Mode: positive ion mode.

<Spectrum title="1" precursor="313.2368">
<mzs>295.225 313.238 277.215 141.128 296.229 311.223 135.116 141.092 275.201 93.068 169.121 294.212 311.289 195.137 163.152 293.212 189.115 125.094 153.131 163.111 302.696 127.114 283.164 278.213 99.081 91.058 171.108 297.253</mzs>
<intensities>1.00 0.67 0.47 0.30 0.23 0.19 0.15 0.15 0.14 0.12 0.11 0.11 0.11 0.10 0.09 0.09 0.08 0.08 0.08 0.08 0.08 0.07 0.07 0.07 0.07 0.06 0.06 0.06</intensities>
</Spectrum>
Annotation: C18H33O4+; most likely C18H32O4 as [M+H]+. No structure assigned. It comes off at 5.5 min.

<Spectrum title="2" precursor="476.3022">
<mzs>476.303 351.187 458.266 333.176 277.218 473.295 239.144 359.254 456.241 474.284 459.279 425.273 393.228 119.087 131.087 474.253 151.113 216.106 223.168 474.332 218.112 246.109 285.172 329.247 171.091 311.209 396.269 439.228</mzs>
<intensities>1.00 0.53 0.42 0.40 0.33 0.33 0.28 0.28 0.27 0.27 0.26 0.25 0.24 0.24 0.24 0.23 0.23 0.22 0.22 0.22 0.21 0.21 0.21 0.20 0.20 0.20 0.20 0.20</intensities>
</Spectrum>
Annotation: Ion formula probably C28H38N5O2+. It comes off at 5.5 min.

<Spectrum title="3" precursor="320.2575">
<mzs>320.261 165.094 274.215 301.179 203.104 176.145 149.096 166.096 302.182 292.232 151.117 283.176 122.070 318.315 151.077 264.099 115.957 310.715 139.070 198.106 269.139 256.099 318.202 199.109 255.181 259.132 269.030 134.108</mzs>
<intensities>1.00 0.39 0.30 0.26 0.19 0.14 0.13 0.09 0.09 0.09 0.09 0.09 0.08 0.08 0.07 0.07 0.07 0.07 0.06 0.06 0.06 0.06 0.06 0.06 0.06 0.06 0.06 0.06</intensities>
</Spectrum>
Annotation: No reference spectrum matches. Formula: undetermined. Losses from the precursor: C2H6O to 274.215. It comes off at 5.6 min.

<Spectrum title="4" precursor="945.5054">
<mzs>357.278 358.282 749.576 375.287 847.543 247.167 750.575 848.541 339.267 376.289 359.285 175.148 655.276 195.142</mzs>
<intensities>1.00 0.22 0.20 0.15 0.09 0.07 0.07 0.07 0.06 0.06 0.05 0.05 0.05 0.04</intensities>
<annotation>"C24H37O2+" "" "C45H81O6S+" "" "C48H79O10S+ (H2O4S lost)" "" "" "" "C24H35O+" "" "" "C13H19+" "" ""</annotation>
</Spectrum>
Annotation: Ion formula probably C48H81O14S2+. Another ion of the same compound would help confirm this. (p = 0.73). It comes off at 5.7 min.

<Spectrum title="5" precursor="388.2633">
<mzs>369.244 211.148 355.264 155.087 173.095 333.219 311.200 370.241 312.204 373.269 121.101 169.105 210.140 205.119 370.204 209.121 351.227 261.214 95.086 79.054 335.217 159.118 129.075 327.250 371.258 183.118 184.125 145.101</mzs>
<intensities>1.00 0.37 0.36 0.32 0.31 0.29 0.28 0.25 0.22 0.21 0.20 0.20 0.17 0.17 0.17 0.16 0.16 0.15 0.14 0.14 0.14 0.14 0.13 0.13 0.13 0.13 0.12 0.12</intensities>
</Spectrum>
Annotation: Ion formula probably C27H34NO+. It comes off at 5.9 min.

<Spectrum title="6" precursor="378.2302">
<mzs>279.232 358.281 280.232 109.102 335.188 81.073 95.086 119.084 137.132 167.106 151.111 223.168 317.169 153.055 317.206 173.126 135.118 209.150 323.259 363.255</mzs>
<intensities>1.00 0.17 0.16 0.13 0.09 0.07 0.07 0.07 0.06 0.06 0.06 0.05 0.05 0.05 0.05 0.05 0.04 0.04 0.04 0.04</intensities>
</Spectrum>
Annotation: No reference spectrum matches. Formula: undetermined. Low-mass fragments fit 137.132 C10H17+, 109.102 C8H13+, 95.086 C7H11+. It comes off at 5.9 min.

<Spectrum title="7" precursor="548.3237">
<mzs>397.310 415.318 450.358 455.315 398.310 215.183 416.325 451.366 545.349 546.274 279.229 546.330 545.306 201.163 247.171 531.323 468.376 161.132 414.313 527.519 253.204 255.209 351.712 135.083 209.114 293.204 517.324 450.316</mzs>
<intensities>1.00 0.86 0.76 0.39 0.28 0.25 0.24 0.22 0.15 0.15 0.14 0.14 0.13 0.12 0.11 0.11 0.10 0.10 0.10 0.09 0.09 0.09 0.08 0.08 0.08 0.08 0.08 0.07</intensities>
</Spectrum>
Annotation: Ion formula C27H50NO8S+; adduct and structure open. This scan alone may not settle the call. It comes off at 6.0 min.

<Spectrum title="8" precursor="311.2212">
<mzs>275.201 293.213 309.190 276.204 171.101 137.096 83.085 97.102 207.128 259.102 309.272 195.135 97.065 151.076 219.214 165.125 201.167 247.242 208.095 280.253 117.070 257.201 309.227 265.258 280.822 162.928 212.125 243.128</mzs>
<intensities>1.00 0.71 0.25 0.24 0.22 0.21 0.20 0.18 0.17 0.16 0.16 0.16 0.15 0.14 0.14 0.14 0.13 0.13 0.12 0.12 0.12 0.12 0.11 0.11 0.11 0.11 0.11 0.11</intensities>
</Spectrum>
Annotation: C18H31O4+; most likely C18H30O4 as [M+H]+. No structure assigned. It comes off at 6.0 min.

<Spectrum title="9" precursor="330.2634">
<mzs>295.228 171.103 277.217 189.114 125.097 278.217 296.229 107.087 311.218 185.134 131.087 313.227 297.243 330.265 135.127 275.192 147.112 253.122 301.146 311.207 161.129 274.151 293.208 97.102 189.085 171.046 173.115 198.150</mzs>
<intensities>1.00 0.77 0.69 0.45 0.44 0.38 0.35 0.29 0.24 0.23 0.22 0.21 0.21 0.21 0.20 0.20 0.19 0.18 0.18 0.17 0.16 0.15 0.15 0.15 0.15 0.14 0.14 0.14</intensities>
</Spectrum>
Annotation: Ion formula C18H36NO4+; adduct and structure open. Much of the strong signal is not assigned to this ion. It comes off at 6.3 min.

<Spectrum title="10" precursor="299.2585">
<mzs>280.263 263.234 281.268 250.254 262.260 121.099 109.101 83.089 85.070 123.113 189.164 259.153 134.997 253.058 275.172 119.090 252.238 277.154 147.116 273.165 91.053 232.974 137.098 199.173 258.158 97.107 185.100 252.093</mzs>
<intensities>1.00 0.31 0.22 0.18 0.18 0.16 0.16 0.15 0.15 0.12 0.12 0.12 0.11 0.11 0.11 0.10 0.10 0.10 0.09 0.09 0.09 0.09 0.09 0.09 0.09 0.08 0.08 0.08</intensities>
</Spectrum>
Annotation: Ion formula probably C18H35O3+. Another ion of the same compound would help confirm this. Much of the strong signal is not assigned to this ion. It comes off at 6.4 min.

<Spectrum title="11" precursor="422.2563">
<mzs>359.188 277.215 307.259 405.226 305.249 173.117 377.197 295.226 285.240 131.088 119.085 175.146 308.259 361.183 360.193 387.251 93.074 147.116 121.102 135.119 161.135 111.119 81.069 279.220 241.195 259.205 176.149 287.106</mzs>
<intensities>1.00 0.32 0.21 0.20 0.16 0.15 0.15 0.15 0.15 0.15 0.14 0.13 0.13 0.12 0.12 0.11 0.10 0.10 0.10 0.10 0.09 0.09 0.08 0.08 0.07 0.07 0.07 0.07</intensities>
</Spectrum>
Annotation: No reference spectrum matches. Formula: undetermined. Losses from the precursor: C2H7N to 377.197. Low-mass fragments fit 121.102 C9H13+. It comes off at 6.6 min.

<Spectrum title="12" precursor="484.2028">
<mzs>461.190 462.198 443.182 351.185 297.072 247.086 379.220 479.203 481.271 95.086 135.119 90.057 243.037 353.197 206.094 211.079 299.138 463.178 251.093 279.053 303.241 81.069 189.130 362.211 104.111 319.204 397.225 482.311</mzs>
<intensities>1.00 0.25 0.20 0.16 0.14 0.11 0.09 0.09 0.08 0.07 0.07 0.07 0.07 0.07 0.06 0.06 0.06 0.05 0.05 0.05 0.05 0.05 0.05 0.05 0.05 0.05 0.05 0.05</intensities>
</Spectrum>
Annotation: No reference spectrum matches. Formula: undetermined. Low-mass fragments fit 95.086 C7H11+, 81.069 C6H9+. It comes off at 6.6 min.

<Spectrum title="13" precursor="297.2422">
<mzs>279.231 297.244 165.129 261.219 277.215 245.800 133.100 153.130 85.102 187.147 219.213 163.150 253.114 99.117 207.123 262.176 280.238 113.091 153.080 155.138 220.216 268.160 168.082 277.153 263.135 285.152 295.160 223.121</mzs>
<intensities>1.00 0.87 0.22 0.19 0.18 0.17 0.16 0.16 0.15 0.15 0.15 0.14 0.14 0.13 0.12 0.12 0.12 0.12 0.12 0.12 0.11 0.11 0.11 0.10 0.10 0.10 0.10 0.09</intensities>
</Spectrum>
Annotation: Ion formula C18H33O3+; adduct and structure open. It comes off at 6.8 min.

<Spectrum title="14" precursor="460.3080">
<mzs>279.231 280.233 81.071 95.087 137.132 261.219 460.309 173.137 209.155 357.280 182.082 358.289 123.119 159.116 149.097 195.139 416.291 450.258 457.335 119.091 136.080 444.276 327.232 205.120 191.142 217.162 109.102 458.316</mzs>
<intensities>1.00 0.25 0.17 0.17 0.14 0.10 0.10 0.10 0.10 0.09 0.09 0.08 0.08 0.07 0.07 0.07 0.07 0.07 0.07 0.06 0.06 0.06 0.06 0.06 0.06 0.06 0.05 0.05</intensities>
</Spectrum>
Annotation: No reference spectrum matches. Formula: undetermined. Low-mass fragments fit 159.116 C12H15+, 137.132 C10H17+. It comes off at 6.8 min.

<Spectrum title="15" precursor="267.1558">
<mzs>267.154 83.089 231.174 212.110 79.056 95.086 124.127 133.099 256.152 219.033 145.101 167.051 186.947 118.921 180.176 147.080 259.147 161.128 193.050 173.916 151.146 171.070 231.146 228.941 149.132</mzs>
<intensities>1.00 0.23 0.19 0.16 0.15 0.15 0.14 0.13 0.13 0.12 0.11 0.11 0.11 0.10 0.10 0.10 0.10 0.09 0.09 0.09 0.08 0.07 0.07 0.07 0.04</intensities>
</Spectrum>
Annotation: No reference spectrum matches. Formula: undetermined. Low-mass fragments fit 95.086 C7H11+. It comes off at 7.1 min.

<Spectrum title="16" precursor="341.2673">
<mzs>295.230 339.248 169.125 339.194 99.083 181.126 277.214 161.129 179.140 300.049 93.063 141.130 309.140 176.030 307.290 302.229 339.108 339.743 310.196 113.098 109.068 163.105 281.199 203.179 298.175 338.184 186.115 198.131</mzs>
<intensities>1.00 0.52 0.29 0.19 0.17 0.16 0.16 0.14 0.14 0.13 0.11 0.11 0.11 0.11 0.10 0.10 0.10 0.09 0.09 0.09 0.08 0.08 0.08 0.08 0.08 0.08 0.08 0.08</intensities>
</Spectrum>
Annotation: Ion formula probably C20H37O4+. This scan alone may not settle the call. Much of the strong signal is not assigned to this ion. It comes off at 7.1 min.

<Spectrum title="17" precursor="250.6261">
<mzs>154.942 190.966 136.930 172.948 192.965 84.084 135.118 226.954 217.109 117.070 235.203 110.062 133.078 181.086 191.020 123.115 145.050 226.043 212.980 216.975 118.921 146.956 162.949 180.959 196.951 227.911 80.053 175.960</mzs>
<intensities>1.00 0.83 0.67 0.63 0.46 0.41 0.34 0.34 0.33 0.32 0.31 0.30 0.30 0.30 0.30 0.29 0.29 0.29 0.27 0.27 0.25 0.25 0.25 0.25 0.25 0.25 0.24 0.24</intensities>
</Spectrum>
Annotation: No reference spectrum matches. Formula: undetermined. It comes off at 7.5 min.

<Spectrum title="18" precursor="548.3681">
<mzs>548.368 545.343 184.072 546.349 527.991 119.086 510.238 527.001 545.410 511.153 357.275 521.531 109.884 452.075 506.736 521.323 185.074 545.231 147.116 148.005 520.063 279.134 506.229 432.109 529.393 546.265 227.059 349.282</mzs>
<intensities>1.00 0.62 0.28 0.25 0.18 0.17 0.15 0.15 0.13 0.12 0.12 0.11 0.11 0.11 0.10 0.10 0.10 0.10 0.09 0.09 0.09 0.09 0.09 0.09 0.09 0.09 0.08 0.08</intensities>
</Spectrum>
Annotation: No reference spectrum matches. Formula: undetermined. Low-mass fragments fit 147.116 C11H15+, 119.086 C9H11+. It comes off at 8.2 min.

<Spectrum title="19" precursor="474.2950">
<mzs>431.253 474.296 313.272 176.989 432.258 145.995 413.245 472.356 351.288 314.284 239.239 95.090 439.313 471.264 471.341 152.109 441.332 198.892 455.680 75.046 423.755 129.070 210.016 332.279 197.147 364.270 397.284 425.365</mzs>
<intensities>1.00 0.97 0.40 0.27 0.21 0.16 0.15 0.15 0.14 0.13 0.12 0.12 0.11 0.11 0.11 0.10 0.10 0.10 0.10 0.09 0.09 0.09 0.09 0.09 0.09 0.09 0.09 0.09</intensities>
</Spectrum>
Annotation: Ion formula C22H46NNaO6P+; adduct and structure open. It comes off at 8.2 min.

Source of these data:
Sample origin: Mus musculus
Instrument: maXis
This injection: extract: ethanol-water (9:1); method: reverse phase C18, ESI positive, maXis Impact HD; antibiotics: none; time: 11 months; health: NASH, obesity, HCC; treatment: high-fat diet; strain: C57Bl/6; material: feces; genotype: wild type
Project: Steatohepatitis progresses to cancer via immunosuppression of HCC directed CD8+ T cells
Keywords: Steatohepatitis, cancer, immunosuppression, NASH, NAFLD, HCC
